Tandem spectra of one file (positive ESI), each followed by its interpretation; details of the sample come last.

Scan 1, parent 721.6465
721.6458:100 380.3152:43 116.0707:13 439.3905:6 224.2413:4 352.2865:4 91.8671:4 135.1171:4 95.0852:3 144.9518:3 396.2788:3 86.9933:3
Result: Formula candidates: C44H85N2O5+ (72% of fragment height). Under C44H85N2O5+: assigned ions: 439.3905 C26H51N2O3+, 380.3152 C23H42NO3+, 352.2865 C21H38NO3+, 135.1171 C10H15+, 116.0707 C5H10NO2+, 95.0852 C7H11+. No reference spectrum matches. Elutes at 8.4 min.

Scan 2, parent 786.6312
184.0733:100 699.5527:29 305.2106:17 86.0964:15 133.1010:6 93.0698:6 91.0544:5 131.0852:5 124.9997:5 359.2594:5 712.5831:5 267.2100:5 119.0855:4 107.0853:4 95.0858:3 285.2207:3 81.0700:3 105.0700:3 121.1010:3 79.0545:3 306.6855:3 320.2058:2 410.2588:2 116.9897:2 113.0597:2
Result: Small ions: 133.1010 C10H13+, 131.0852 C10H11+, 93.0698 C7H9+, 91.0544 C7H7+, 86.0964 C5H12N+. No formula scored well. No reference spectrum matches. Elutes at 8.6 min.

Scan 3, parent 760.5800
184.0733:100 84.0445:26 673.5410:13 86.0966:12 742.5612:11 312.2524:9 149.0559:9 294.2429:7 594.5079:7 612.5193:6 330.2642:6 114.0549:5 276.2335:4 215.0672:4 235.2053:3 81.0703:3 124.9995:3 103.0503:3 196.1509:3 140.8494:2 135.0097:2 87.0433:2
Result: Small ions: 86.0966 C5H12N+, 84.0445 C4H6NO+. No formula scored well. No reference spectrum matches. Elutes at 8.7 min.

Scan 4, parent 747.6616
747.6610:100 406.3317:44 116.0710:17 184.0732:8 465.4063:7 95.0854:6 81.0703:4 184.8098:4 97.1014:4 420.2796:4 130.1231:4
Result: Small ions: 130.1231 C7H16NO+, 116.0710 C5H10NO2+, 97.1014 C7H13+, 95.0854 C7H11+, 81.0703 C6H9+. Formula candidates: C46H87N2O5+ (86% of fragment height). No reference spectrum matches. Elutes at 8.7 min.

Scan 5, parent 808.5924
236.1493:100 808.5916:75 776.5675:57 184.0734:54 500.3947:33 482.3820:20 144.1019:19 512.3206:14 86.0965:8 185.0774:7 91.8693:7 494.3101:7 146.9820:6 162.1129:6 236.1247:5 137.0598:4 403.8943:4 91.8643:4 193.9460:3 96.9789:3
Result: Precursor loses CH4O to 776.5675. Small ions: 162.1129 C7H16NO3+, 144.1019 C7H14NO2+, 86.0965 C5H12N+. No formula scored well. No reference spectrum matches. Elutes at 8.8 min.

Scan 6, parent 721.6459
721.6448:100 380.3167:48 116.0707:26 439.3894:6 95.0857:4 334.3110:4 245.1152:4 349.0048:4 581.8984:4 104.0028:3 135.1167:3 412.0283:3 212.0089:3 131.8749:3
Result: Small ions: 135.1167 C10H15+, 116.0707 C5H10NO2+, 95.0857 C7H11+. No formula scored well. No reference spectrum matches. Elutes at 8.6 min.

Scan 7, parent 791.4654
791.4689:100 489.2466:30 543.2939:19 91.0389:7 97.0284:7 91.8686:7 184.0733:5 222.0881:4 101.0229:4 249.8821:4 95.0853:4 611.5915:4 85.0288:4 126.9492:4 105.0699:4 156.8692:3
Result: Small ions: 105.0699 C8H9+, 101.0229 C4H5O3+, 97.0284 C5H5O2+, 95.0853 C7H11+, 91.0389 C3H7O3+, 85.0288 C4H5O2+. No formula scored well. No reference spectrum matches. Elutes at 8.6 min.

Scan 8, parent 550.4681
89.0598:100 133.0859:68 97.1009:31[C7H13+] 83.0858:25[C6H11+] 111.1168:18[C8H15+] 283.1737:16 177.1119:14 95.0854:10[C7H11+] 533.4462:10 109.1016:7[C8H13+] 495.4400:6 323.7589:6 498.1694:6 81.0703:5[C6H9+] 251.7416:5 299.8570:5 87.9009:4
Result: Tentatively CCCCCCCCC=CCCCCCCCCOCCOCCOCCOCCOCCOCCO or a related isomer (C30H60O7, [M+NH4]+). Confidence 0.57. Elutes at 8.5 min.
Structure candidates for C30H60O7 [M+NH4]+, most likely first: CCCCCCCCC=CCCCCCCCCOCCOCCOCCOCCOCCOCCO, p=57%; not listed, p=43%

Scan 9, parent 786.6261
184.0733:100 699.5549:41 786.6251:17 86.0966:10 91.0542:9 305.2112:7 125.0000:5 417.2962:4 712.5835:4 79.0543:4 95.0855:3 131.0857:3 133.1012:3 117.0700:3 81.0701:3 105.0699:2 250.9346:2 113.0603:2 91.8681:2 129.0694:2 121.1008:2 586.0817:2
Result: Small ions: 91.0542 C7H7+, 86.0966 C5H12N+. No formula scored well. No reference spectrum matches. Elutes at 8.5 min.

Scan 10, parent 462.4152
89.0598:100 133.0859:45 195.1230:39[C8H19O5+] 445.3877:25[C26H53O5+ (loss of NH3)] 97.1012:17[C7H13+] 83.0856:16[C6H11+] 111.1171:12[C8H15+] 177.1118:8 151.0966:8[C6H15O4+] 81.0700:7[C6H9+] 95.0855:7[C7H11+] 109.1009:5[C8H13+] 428.2223:4 200.8094:4 411.0992:4 305.9597:4 91.0562:4 163.8906:4 332.9182:4
Result: Tentatively 2-[2-[2-(2-octadec-9-enoxyethoxy)ethoxy]ethoxy]ethanol, CCCCCCCCC=CCCCCCCCCOCCOCCOCCOCCO or a related isomer (C26H52O5, [M+NH4]+). Likely class: Organooxygen compounds. Confidence 0.63. Elutes at 8.4 min.
Structure candidates for C26H52O5 [M+NH4]+, most likely first: 2-[2-[2-(2-octadec-9-enoxyethoxy)ethoxy]ethoxy]ethanol, CCCCCCCCC=CCCCCCCCCOCCOCCOCCOCCO, p=63%; not listed, p=37%

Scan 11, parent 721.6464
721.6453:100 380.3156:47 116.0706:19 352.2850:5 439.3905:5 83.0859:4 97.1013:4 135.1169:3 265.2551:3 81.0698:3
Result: Small ions: 135.1169 C10H15+, 116.0706 C5H10NO2+, 97.1013 C7H13+, 83.0859 C6H11+, 81.0698 C6H9+. Formula candidates: C44H85N2O5+ (93% of fragment height). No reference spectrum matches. Elutes at 8.5 min.

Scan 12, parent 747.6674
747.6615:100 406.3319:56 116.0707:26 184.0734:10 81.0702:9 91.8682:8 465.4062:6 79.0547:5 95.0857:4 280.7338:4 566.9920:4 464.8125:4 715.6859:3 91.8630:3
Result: Small ions: 116.0707 C5H10NO2+, 95.0857 C7H11+, 81.0702 C6H9+, 79.0547 C6H7+. No formula scored well. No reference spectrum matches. Elutes at 8.8 min.

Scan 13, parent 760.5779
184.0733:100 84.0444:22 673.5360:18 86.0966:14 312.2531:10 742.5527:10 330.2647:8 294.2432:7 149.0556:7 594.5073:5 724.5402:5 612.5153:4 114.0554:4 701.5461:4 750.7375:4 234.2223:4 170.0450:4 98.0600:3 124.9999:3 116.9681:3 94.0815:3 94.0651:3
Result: A weak lead: PC 34:2, C42H80NO8P, [M+H]+. The selected precursor is its M+2 isotope peak. Confidence 0.65. Elutes at 8.6 min.

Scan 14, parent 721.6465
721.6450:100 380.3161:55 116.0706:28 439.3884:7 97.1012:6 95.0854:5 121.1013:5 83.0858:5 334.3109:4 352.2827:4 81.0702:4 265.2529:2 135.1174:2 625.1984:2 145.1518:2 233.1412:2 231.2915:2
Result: Small ions: 121.1013 C9H13+, 116.0706 C5H10NO2+, 97.1012 C7H13+, 95.0854 C7H11+, 83.0858 C6H11+, 81.0702 C6H9+. Formula candidates: C44H85N2O5+ (85% of fragment height). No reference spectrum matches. Elutes at 8.7 min.

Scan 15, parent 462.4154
89.0598:100 133.0859:51 195.1225:47[C8H19O5+] 445.3883:27[C26H53O5+ (loss of NH3)] 97.1012:25[C7H13+] 83.0856:21[C6H11+] 111.1170:14[C8H15+] 177.1123:13 107.0703:7[C4H11O3+] 81.0701:5[C6H9+] 109.1011:5[C8H13+] 85.1014:4[C6H13+] 371.1660:4 335.7861:4 392.3349:4 336.1497:3 125.1323:3 161.8877:3
Result: Tentatively 2-[2-[2-(2-octadec-9-enoxyethoxy)ethoxy]ethoxy]ethanol, CCCCCCCCC=CCCCCCCCCOCCOCCOCCOCCO or a related isomer (C26H52O5, [M+NH4]+). Confidence 0.63. Elutes at 8.6 min.
Structure candidates for C26H52O5 [M+NH4]+, most likely first: 2-[2-[2-(2-octadec-9-enoxyethoxy)ethoxy]ethoxy]ethanol, CCCCCCCCC=CCCCCCCCCOCCOCCOCCOCCO, p=63%; not listed, p=37%

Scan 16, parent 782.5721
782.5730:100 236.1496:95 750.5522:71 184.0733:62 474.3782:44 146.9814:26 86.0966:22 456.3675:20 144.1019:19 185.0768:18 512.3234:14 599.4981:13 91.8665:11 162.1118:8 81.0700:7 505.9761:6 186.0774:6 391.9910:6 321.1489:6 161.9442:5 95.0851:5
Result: Small ions: 95.0851 C7H11+, 86.0966 C5H12N+, 81.0700 C6H9+. No formula scored well. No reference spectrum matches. Elutes at 8.7 min.

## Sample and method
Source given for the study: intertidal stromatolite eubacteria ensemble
Mass spectrometer: Q Exactive
Preparation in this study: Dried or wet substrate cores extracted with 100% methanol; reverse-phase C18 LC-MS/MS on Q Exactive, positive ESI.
Extract: methanol (100%)
Core depth: bottom
Time: day 1
Material: stromatolite substrate core
Setting: Lower of pool
Method: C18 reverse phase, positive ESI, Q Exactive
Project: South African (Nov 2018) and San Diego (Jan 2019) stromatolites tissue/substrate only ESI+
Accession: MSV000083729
